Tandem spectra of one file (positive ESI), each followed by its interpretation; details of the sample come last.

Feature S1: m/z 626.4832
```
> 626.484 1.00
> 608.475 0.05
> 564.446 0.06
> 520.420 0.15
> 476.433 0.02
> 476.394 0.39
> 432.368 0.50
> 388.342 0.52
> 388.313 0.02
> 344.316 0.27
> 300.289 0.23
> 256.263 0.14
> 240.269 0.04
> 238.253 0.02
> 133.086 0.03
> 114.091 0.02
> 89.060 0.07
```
Ranked ion formulas (unconfirmed): C32H68NO10+ (score 0.72, explains 94%). If C32H68NO10+: fragments: 608.475 C32H66NO9+, 564.446 C30H62NO8+, 520.420 C28H58NO7+, 476.394 C26H54NO6+, 432.368 C24H50NO5+, 388.342 C22H46NO4+, 344.316 C20H42NO3+, 300.289 C18H38NO2+, 256.263 C16H34NO+, 240.269 C16H34N+, 238.253 C16H32N+, 133.086 C6H13O3+, 89.060 C4H9O2+. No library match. It comes off at 1.7 min.

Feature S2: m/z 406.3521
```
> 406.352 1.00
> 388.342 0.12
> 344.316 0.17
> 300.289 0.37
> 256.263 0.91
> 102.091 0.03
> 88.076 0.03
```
[M+H]+ of C22H47NO5; probably CCCCCCCCCCCCN(CCO)CCOCCOCCOCCO or a near isomer. Estimated probability 0.70. It comes off at 1.7 min.
Peak assignments: m/z 406.352 precursor | m/z 388.342 C22H46NO4+ (loss of H2O) | m/z 344.316 C20H42NO3+ (loss of C2H6O2) | m/z 300.289 C18H38NO2+ | m/z 256.263 C16H34NO+
Candidates for C22H47NO5 [M+H]+, with the chance of each: CCCCCCCCCCCCN(CCO)CCOCCOCCOCCO: 0.70 | other: 0.30

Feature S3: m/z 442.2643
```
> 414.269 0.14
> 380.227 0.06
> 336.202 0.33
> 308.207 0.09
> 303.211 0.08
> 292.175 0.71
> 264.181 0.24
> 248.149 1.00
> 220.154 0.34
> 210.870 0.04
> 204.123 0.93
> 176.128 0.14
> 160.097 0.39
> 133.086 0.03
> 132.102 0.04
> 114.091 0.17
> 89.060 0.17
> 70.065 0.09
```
Likely formula C19H39NO10 ([M+H]+, ion C19H40NO10+). Estimated probability 0.84. It comes off at 1.4 min.
Peak assignments: m/z 414.269 C18H40NO9+ (loss of CO) | m/z 380.227 C17H34NO8+ (loss of C2H6O2) | m/z 336.202 C15H30NO7+ | m/z 308.207 C14H30NO6+ | m/z 292.175 C13H26NO6+ | m/z 264.181 C12H26NO5+ | m/z 248.149 C11H22NO5+ | m/z 220.154 C10H22NO4+ | m/z 204.123 C9H18NO4+ | m/z 176.128 C8H18NO3+ | m/z 160.097 C7H14NO3+ | m/z 132.102 C6H14NO2+ | m/z 114.091 C6H12NO+ | m/z 89.060 C4H9O2+ | m/z 70.065 C4H8N+
Candidates for C19H39NO10 [M+H]+, with the chance of each: O=CN(CCOCCOCCOCCO)CCOCCOCCOCCOCCO (in silico): 0.19 | other: 0.81

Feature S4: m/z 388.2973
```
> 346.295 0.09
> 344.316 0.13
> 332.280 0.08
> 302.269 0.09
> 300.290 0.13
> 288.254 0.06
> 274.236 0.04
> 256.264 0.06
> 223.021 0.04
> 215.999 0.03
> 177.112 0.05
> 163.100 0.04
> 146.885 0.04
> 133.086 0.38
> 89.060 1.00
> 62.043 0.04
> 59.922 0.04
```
Low-mass fragments fit 133.086 C6H13O3+, 89.060 C4H9O2+. Possible markers: 133.086 (polyethylene glycol unit), 89.060 (polyethylene glycol unit). No formula scored well. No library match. It comes off at 1.7 min.

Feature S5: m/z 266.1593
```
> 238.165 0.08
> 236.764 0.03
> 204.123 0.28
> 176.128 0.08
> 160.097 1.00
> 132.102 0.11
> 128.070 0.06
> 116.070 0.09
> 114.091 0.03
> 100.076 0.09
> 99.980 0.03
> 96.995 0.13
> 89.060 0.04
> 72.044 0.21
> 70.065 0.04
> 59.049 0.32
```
Ranked ion formulas (unconfirmed): C11H24NO6+ (score 0.90, explains 87%). If C11H24NO6+: main product ions: 238.165 C10H24NO5+, 204.123 C9H18NO4+, 176.128 C8H18NO3+, 160.097 C7H14NO3+, 59.049 C3H7O+. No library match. It comes off at 1.6 min.

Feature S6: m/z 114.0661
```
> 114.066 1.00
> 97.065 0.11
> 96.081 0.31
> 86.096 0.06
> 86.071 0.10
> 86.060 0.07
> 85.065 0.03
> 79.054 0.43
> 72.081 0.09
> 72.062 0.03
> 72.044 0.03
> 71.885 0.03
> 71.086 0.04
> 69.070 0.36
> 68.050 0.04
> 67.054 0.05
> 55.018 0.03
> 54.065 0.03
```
Composition C4H8N3O+; not identified further. This scan alone may not settle the call. It comes off at 1.7 min.

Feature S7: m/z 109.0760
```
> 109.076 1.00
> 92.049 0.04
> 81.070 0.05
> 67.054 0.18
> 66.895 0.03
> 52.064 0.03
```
Tentatively 2,6-dimethylpyrazine, Cc1cncc(C)n1 (C6H8N2, [M+H]+). Estimated probability 0.60. It comes off at 1.7 min.
Peak assignments: m/z 109.076 precursor | m/z 92.049 C6H6N+ (loss of NH3) | m/z 67.054 C5H7+ (loss of CH2N2)
Candidates for C6H8N2 [M+H]+, with the chance of each: 2,6-dimethylpyrazine, Cc1cncc(C)n1: 0.60 | other: 0.40

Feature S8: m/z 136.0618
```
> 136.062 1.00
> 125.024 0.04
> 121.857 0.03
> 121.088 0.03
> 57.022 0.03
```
Tentative composition C5H6N5+. It comes off at 1.7 min.

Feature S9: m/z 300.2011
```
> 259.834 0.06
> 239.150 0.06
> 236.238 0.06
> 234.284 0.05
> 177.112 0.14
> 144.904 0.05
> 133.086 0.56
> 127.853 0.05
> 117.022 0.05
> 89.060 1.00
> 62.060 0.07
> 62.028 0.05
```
Likely Hexaethylene glycol, OCCOCCOCCOCCOCCOCCO (C12H26O7, [M+NH4]+). Estimated probability 0.89. It comes off at 1.6 min.
Peak assignments: m/z 133.086 C6H13O3+ (piece *CCOCCOCCO) | m/z 89.060 C4H9O2+ (piece *CCOCCO)
Candidates for C12H26O7 [M+NH4]+, with the chance of each: Hexaethylene glycol, OCCOCCOCCOCCOCCOCCO: 0.89 | other: 0.11

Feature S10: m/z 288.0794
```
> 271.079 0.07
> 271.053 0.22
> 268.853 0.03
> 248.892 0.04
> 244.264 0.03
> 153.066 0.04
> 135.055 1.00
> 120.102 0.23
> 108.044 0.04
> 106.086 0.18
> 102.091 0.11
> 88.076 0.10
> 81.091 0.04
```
Losses from the precursor: NH3 to 271.053. Ranked ion formulas (unconfirmed): C14H14N3O2S+ (score 0.84, explains 70%); C8H15N3NaO7+ (score 0.15, explains 70%). If right, neutral C14H13N3O2S, [M+H]+. If C14H14N3O2S+: main product ions: 271.053 C14H11N2O2S+, 153.066 C7H9N2O2+, 135.055 C7H7N2O+. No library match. It comes off at 1.6 min.

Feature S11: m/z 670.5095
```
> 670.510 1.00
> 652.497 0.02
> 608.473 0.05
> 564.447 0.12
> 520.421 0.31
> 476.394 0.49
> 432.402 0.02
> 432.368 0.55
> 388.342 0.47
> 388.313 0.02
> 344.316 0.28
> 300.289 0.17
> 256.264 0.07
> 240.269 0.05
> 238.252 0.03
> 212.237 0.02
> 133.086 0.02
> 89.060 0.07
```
Ranked ion formulas (unconfirmed): C34H72NO11+ (score 0.73, explains 92%). If C34H72NO11+: assigned ions: 608.473 C32H66NO9+, 564.447 C30H62NO8+, 520.421 C28H58NO7+, 476.394 C26H54NO6+, 432.368 C24H50NO5+, 388.342 C22H46NO4+, 344.316 C20H42NO3+, 300.289 C18H38NO2+, 256.264 C16H34NO+, 240.269 C16H34N+, 238.252 C16H32N+, 212.237 C14H30N+, 89.060 C4H9O2+. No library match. It comes off at 1.8 min.

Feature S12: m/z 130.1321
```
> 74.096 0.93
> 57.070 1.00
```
Low-mass fragments fit 74.096 C4H12N+, 57.070 C4H9+. No formula scored well. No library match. It comes off at 1.6 min.

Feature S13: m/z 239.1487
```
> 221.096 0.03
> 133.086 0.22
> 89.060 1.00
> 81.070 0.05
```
[M+H]+ of C10H22O6; probably pentaethylene glycol, OCCOCCOCCOCCOCCO or a near isomer. Estimated probability 0.83. It comes off at 1.5 min.
Peak assignments: m/z 133.086 C6H13O3+ | m/z 89.060 C4H9O2+ | m/z 81.070 C6H9+
Candidates for C10H22O6 [M+H]+, with the chance of each: pentaethylene glycol, OCCOCCOCCOCCOCCO: 0.44 | other: 0.56

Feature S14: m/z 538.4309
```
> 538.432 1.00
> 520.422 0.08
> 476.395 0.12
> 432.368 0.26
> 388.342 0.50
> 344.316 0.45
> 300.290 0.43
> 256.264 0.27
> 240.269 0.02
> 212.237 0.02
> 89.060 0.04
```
[M+H]+ of C28H59NO8; probably CCCCCCCCCCCCN(CCOCCOCCOCCO)CCOCCOCCOCCO or a near isomer. Estimated probability 0.73. It comes off at 1.7 min.
Peak assignments: m/z 538.432 precursor | m/z 520.422 C28H58NO7+ (loss of H2O) | m/z 476.395 C26H54NO6+ (loss of C2H6O2) | m/z 432.368 C24H50NO5+ | m/z 388.342 C22H46NO4+ | m/z 344.316 C20H42NO3+ | m/z 300.290 C18H38NO2+ | m/z 256.264 C16H34NO+ | m/z 240.269 C16H34N+
Candidates for C28H59NO8 [M+H]+, with the chance of each: CCCCCCCCCCCCN(CCOCCOCCOCCO)CCOCCOCCOCCO: 0.73 | other: 0.27

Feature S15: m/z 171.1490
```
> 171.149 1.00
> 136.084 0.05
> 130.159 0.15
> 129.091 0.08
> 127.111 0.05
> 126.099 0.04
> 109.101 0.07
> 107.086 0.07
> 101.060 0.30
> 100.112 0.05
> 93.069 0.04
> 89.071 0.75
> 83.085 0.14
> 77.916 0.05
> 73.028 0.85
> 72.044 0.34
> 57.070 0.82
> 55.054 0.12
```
Likely formula C9H18N2O ([M+H]+, ion C9H19N2O+). Estimated probability 0.97. It comes off at 1.6 min.
Peak assignments: m/z 171.149 precursor | m/z 127.111 C8H15O+ (loss of CH4N2) | m/z 109.101 C8H13+ (loss of CH6N2O) | m/z 107.086 C8H11+ (loss of CH8N2O) | m/z 100.112 C6H14N+ (loss of C3H5NO) | m/z 93.069 C7H9+ (loss of C2H10N2O) | m/z 89.071 C3H9N2O+ (loss of C6H10) | m/z 83.085 C6H11+ (loss of C3H8N2O) | m/z 72.044 C3H6NO+ (loss of C6H13N) | m/z 57.070 C4H9+ | m/z 55.054 C4H7+
Candidates for C9H18N2O [M+H]+, with the chance of each: 3-Cyclohexyl-1,1-dimethylurea, CN(C)C(=O)NC1CCCCC1: 0.27 | N,N,4,4,6-pentamethyl-5,6-dihydro-1,3-oxazin-2-amine, CC1CC(C)(C)N=C(N(C)C)O1: 0.05 | other: 0.68

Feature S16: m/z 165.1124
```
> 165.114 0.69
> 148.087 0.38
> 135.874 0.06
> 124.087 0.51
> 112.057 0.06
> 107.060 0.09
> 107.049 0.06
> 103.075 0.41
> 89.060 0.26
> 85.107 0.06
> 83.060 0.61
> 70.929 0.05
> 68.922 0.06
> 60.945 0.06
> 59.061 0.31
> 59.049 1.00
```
Composition C7H17O4+; not identified further. It comes off at 1.5 min.

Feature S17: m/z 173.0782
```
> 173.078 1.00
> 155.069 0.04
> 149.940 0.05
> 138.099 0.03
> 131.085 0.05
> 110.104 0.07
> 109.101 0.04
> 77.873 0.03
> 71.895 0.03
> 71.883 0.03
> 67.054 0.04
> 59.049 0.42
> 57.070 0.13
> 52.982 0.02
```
Tentative composition C6H14NaO4+. Estimated probability 0.66. It comes off at 1.6 min.
Peak assignments: m/z 173.078 precursor | m/z 67.054 C5H7+ | m/z 59.049 C3H7O+ | m/z 57.070 C4H9+

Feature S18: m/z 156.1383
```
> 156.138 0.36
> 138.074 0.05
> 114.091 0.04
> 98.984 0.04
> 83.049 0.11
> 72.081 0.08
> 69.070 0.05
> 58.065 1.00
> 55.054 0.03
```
Tentatively Triacetonamine, CC1(C)CC(=O)CC(C)(C)N1 or a related isomer (C9H17NO, [M+H]+). Class: Piperidines. Estimated probability 0.67. It comes off at 1.6 min.
Peak assignments: m/z 156.138 precursor | m/z 83.049 C5H7O+ (loss of C4H11N) | m/z 72.081 C4H10N+ (loss of C5H8O) | m/z 69.070 C5H9+ (loss of C4H9NO) | m/z 58.065 C3H8N+ (loss of C6H10O)
Candidates for C9H17NO [M+H]+, with the chance of each: Triacetonamine, CC1(C)CC(=O)CC(C)(C)N1: 0.42 | other: 0.58

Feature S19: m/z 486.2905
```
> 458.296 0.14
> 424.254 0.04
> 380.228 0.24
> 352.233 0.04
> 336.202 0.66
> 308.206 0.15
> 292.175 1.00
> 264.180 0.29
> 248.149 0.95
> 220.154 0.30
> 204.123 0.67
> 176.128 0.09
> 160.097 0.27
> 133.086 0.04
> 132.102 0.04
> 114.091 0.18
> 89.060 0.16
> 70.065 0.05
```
Tentative composition C21H44NO11+. Estimated probability 0.68. It comes off at 1.4 min.
Peak assignments: m/z 458.296 C20H44NO10+ (loss of CO) | m/z 424.254 C19H38NO9+ (loss of C2H6O2) | m/z 380.228 C17H34NO8+ | m/z 352.233 C16H34NO7+ | m/z 336.202 C15H30NO7+ | m/z 308.206 C14H30NO6+ | m/z 292.175 C13H26NO6+ | m/z 264.180 C12H26NO5+ | m/z 248.149 C11H22NO5+ | m/z 220.154 C10H22NO4+ | m/z 204.123 C9H18NO4+ | m/z 176.128 C8H18NO3+ | m/z 160.097 C7H14NO3+ | m/z 133.086 C6H13O3+ | m/z 132.102 C6H14NO2+ | m/z 114.091 C6H12NO+ | m/z 89.060 C4H9O2+ | m/z 70.065 C4H8N+
Candidates for C21H43NO11 [M+H]+, with the chance of each: O=CN(CCOCCOCCOCCOCCO)CCOCCOCCOCCOCCO (in silico): 0.10 | O=CN(CCOCCOCCOCCO)CCOCCOCCOCCOCCOCCO (in silico): 0.03 | other: 0.87

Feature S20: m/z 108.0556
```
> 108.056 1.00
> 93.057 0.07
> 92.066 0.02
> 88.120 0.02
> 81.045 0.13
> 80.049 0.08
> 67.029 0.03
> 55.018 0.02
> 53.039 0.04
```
Likely formula C5H5N3 ([M+H]+, ion C5H6N3+). It comes off at 1.5 min.

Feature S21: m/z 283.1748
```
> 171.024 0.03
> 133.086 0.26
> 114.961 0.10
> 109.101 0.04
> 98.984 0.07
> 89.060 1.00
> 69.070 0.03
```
Tentatively Hexaethylene glycol, OCCOCCOCCOCCOCCOCCO (C12H26O7, [M+H]+). Estimated probability 0.66. It comes off at 1.7 min.
Peak assignments: m/z 133.086 C6H13O3+ | m/z 109.101 C8H13+ | m/z 89.060 C4H9O2+
Candidates for C12H26O7 [M+H]+, with the chance of each: Hexaethylene glycol, OCCOCCOCCOCCOCCOCCO: 0.66 | other: 0.34

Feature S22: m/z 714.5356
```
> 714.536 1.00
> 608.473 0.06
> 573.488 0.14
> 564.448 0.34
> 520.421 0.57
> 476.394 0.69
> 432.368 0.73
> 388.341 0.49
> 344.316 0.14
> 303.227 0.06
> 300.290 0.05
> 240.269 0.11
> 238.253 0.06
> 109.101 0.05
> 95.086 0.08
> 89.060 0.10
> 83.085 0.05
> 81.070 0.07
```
Tentative composition C36H76NO12+. Estimated probability 0.61. It comes off at 1.7 min.
Peak assignments: m/z 714.536 precursor | m/z 608.473 C32H66NO9+ | m/z 564.448 C30H62NO8+ | m/z 520.421 C28H58NO7+ | m/z 476.394 C26H54NO6+ | m/z 432.368 C24H50NO5+ | m/z 388.341 C22H46NO4+ | m/z 344.316 C20H42NO3+ | m/z 300.290 C18H38NO2+ | m/z 240.269 C16H34N+ | m/z 238.253 C16H32N+ | m/z 109.101 C8H13+ | m/z 95.086 C7H11+ | m/z 89.060 C4H9O2+ | m/z 83.085 C6H11+ | m/z 81.070 C6H9+
Candidates for C36H75NO12 [M+H]+, with the chance of each: CCCCCCCCCCCCN(CCOCCOCCOCCOCCOCCO)CCOCCOCCOCCOCCOCCO (in silico): 0.16 | other: 0.84

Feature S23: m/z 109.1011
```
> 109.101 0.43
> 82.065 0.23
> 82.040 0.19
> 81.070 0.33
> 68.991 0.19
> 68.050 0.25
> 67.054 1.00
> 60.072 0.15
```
Tentative composition C8H13+. This scan alone may not settle the call. Estimated probability 0.76. It comes off at 1.6 min.
Peak assignments: m/z 109.101 precursor | m/z 81.070 C6H9+ (loss of C2H4) | m/z 67.054 C5H7+ (loss of C3H6)

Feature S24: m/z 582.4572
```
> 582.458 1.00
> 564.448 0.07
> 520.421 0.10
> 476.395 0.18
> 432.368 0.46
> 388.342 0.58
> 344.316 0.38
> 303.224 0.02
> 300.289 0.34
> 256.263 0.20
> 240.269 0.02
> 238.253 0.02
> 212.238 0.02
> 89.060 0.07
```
Losses from the precursor: H2O to 564.448. Ranked ion formulas (unconfirmed): C30H64NO9+ (score 0.87, explains 96%). If right, neutral C30H63NO9, [M+H]+. If C30H64NO9+: fragment formulas: 564.448 C30H62NO8+, 520.421 C28H58NO7+, 476.395 C26H54NO6+, 432.368 C24H50NO5+, 388.342 C22H46NO4+, 344.316 C20H42NO3+, 300.289 C18H38NO2+, 256.263 C16H34NO+, 240.269 C16H34N+, 89.060 C4H9O2+. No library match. It comes off at 1.7 min.

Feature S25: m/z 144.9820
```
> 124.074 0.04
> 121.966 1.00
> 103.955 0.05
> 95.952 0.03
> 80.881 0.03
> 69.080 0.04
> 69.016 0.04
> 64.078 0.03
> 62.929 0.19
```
Reads as inorganic or metal-containing ion. Estimated probability 0.80. It comes off at 1.6 min.

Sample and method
Organism: Komagataella phaffii
Instrument: Q Exactive HF
Method: HILIC BEH Amide, positive mode, Q Exactive HF, ddMS2
Title: Komagataella phaffii metabolites BEH Amide 10mM HCOONH4 17min
MassIVE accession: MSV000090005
